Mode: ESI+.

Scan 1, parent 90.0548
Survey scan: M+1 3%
(44.049, 100) (C2H6N+)
(69.950, 1)
(72.081, 2)
(90.055, 4) (C3H8NO2+ (precursor))
C3H8NO2+; most likely C3H7NO2 as [M+H]+. No structure assigned. tR 0.9 min. CE 50.
Candidates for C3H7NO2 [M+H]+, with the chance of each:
- Alanine, CC(N)C(=O)O, p=30%
- not listed, p=70%

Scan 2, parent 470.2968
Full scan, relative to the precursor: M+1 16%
(55.054, 2)
(56.049, 2)
(69.070, 4) (C5H9+)
(70.065, 100) (C4H8N+)
(71.068, 2)
(72.081, 20) (C4H10N+)
(84.044, 6) (C4H6NO+)
(84.081, 5) (C5H10N+)
(86.096, 36) (C5H12N+)
(98.060, 2)
(112.112, 4) (C7H14N+)
(127.087, 4) (C6H11N2O+)
(129.102, 2)
(130.050, 2)
(148.061, 3)
(155.081, 2)
(183.149, 18) (C10H19N2O+)
(211.144, 12) (C11H19N2O2+)
(261.145, 3)
(314.218, 3)
(358.197, 7) (C16H28N3O6+)
(427.307, 2)
Tentative composition C22H40N5O6+. tR 0.9 min. CE 50.

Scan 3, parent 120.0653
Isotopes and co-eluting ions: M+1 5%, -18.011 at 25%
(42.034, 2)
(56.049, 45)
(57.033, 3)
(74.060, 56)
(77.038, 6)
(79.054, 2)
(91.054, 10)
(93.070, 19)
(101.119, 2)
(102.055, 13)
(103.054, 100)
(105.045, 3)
Ion formula C4H10NO3+; adduct and structure open. tR 0.9 min. CE 50.

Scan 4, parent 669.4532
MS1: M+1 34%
(71.068, 15)
(72.081, 36) (C4H10N+)
(86.096, 59) (C5H12N+)
(127.086, 14) (C6H11N2O+)
(155.080, 12) (C5H9N5O+•)
(169.134, 46) (C9H17N2O+)
(183.149, 100) (C10H19N2O+)
(197.128, 24) (C10H17N2O2+)
(211.144, 49) (C11H19N2O2+)
(231.169, 12) (C11H23N2O3+)
(244.753, 10)
(328.223, 15) (C16H30N3O4+)
Tentative composition C33H61N6O8+. tR 0.9 min. CE 50.

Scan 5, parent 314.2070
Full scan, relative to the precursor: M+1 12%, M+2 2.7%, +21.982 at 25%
(70.065, 100) (C4H8N+)
(72.081, 12) (C4H10N+)
(84.081, 2)
(86.096, 3)
(132.044, 1)
(145.076, 2)
(146.060, 4)
(169.133, 20) (C9H17N2O+)
(173.070, 1)
(197.128, 3)
(217.155, 2)
Tentatively Pro-Val-Val, CC(C)C(NC(=O)C(NC(=O)C1CCCN1)C(C)C)C(=O)O or a related isomer (C15H27N3O4, [M+H]+). tR 0.9 min. CE 50.
Candidates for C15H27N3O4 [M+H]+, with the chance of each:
- Pro-Val-Val, CC(C)C(NC(=O)C(NC(=O)C1CCCN1)C(C)C)C(=O)O, p=67%
- not listed, p=33%

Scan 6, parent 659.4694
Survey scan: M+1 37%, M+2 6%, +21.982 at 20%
(70.065, 35) (C4H8N+)
(72.081, 60) (C4H10N+)
(81.101, 4)
(86.096, 100) (C5H12N+)
(89.033, 3)
(169.134, 4)
(171.149, 18) (C9H19N2O+)
(185.165, 11) (C10H21N2O+)
(199.144, 12) (C10H19N2O2+)
(199.181, 23) (C11H23N2O+)
(227.176, 9) (C12H23N2O2+)
(231.169, 6)
(308.008, 3)
Tentative composition C32H63N6O8+. tR 0.9 min. CE 50.
Candidates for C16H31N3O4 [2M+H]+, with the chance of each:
- Val-Leu-Val, CC(C)CC(NC(=O)C(N)C(C)C)C(=O)NC(C(=O)O)C(C)C, p=18%
- Val-Val-Ile, CCC(C)C(NC(=O)C(NC(=O)C(N)C(C)C)C(C)C)C(=O)O, p=8%
- Val-Ile-Val, CCC(C)C(NC(=O)C(N)C(C)C)C(=O)NC(C(=O)O)C(C)C, p=5%
- Val-Val-Leu, CC(C)CC(NC(=O)C(NC(=O)C(N)C(C)C)C(C)C)C(=O)O, p=4%
- not listed, p=65%

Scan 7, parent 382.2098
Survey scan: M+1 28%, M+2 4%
(70.065, 100) (C4H8N+)
(86.096, 57) (C5H12N+)
(96.908, 35)
(110.071, 81) (C5H8N3+)
(152.893, 36)
(223.144, 40) (C12H19N2O2+)
Tentatively Leu-Ile-Val, CCC(C)C(NC(=O)C(N)CC(C)C)C(=O)NC(C(=O)O)C(C)C or a related isomer (C17H33N3O4, [M+K]+). This ion alone may not settle the call. tR 0.9 min. CE 50.

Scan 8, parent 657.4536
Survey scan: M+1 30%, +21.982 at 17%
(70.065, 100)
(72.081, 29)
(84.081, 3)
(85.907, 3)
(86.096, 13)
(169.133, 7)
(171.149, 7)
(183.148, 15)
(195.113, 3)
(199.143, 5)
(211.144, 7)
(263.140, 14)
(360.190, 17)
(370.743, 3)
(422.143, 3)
Small ions: 171.149 C9H19N2O+, 169.133 C9H17N2O+, 86.096 C5H12N+, 72.081 C4H10N+, 70.065 C4H8N+. Possible markers: 70.065 (proline immonium). Formula candidates: C32H61N6O8+ 0.39. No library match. tR 0.9 min. CE 50.

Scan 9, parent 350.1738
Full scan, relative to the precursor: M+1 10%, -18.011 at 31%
(55.054, 7) (C4H7+)
(56.049, 18) (C3H6N+)
(58.065, 11) (C3H8N+)
(70.065, 8) (C4H8N+)
(72.081, 72) (C4H10N+)
(73.039, 5) (C2H5N2O+)
(74.060, 43) (C3H8NO+)
(84.081, 6) (C5H10N+)
(101.071, 28) (C4H9N2O+)
(110.096, 7) (C7H12N+)
(120.081, 48) (C8H10N+)
(128.106, 23) (C7H14NO+)
(129.103, 8) (C6H13N2O+)
(138.052, 11)
(140.068, 11)
(150.058, 6) (C5H12NO2S+)
(154.084, 6)
(173.128, 100) (C8H17N2O2+)
(191.119, 7)
(237.120, 34)
(251.137, 17)
(253.153, 14)
Tentative composition C14H28N3O5S+. tR 0.9 min. CE 50.
Candidates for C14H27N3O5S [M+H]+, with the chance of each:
- Thr-Val-Met, CSCCC(NC(=O)C(NC(=O)C(N)C(C)O)C(C)C)C(=O)O, p=30%
- not listed, p=70%

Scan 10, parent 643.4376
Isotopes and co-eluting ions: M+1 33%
(70.065, 100) (C4H8N+)
(72.081, 13) (C4H10N+)
(84.081, 5) (C5H10N+)
(86.096, 17) (C5H12N+)
(106.931, 7)
(169.134, 18) (C9H17N2O+)
(183.150, 15) (C10H19N2O+)
(197.128, 11) (C10H17N2O2+)
(199.897, 5)
(232.140, 5) (C8H18N5O3+)
(497.503, 6)
(517.449, 6)
Tentative composition C31H59N6O8+. tR 0.9 min. CE 50.

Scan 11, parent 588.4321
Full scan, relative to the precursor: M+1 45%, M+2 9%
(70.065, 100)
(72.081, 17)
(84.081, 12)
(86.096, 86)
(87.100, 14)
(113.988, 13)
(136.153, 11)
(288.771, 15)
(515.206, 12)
Small ions: 86.096 C5H12N+, 84.081 C5H10N+, 72.081 C4H10N+, 70.065 C4H8N+. Possible markers: 86.096 (leucine or isoleucine immonium), 70.065 (proline immonium). No confident formula. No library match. tR 0.9 min. CE 50.

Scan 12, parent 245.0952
(69.070, 4) (C5H9+)
(70.065, 9) (C4H8N+)
(86.096, 100) (C5H12N+)
(98.060, 2)
(120.081, 6) (C8H10N+)
(125.071, 2)
(132.102, 3)
(154.073, 3)
(181.097, 6) (C9H13N2O2+)
C10H17N2O3S+; most likely C10H16N2O3S as [M+H]+. No structure assigned. Likely class: Carboxylic acids and derivatives. The spectrum may be mixed. tR 0.9 min. CE 50.
Candidates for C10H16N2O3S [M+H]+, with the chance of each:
- Cyclo(L-Pro-OMet), C[S+]([O-])CCC1NC(=O)C2CCCN2C1=O, p=15%
- not listed, p=85%

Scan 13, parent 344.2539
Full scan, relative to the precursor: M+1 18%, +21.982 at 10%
(69.070, 7) (C5H9+)
(70.065, 4)
(71.068, 1)
(72.081, 10) (C4H10N+)
(86.096, 100) (C5H12N+)
(185.165, 4) (C10H21N2O+)
(199.180, 10) (C11H23N2O+)
(231.170, 3)
Tentatively Leu-Ile-Val, CCC(C)C(NC(=O)C(N)CC(C)C)C(=O)NC(C(=O)O)C(C)C or a related isomer (C17H33N3O4, [M+H]+). tR 0.9 min. CE 50.
Candidates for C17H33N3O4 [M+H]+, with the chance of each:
- Ile-Ile-Val, CCC(C)C(N)C(=O)NC(C(=O)NC(C(=O)O)C(C)C)C(C)CC, p=18%
- Leu-Ile-Val, CCC(C)C(NC(=O)C(N)CC(C)C)C(=O)NC(C(=O)O)C(C)C, p=7%
- Ile-Leu-Val, CCC(C)C(N)C(=O)NC(CC(C)C)C(=O)NC(C(=O)O)C(C)C, p=7%
- Leu-Leu-Val, CC(C)CC(N)C(=O)NC(CC(C)C)C(=O)NC(C(=O)O)C(C)C, p=5%
- not listed, p=63%

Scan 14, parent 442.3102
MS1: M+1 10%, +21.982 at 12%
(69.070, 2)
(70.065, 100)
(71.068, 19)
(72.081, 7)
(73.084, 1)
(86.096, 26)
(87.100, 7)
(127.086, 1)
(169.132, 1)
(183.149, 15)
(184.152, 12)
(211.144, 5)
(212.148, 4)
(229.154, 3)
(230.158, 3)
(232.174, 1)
C22H41N4O5+; most likely C22H40N4O5 as [M+H]+. No structure assigned. The selected precursor is its M+1 isotope peak. tR 0.9 min. CE 50.

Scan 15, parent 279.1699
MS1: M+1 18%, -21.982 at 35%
(70.065, 5) (C4H8N+)
(86.096, 43) (C5H12N+)
(91.054, 1)
(93.070, 2)
(103.054, 7) (C8H7+)
(120.081, 100) (C8H10N+)
(166.086, 3)
Tentatively H-Phe-Leu-OH, CC(C)CC(NC(=O)C(N)Cc1ccccc1)C(=O)O or a related isomer (C15H22N2O3, [M+H]+). tR 1.0 min. CE 50.

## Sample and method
Sample origin: Escherichia coli
Acquired on: Thermo Orbitrap Exploris 240
Sample metadata: strain: clinical isolate; dose: 4x MIC; material: culture supernatant; time: 2 h
Title: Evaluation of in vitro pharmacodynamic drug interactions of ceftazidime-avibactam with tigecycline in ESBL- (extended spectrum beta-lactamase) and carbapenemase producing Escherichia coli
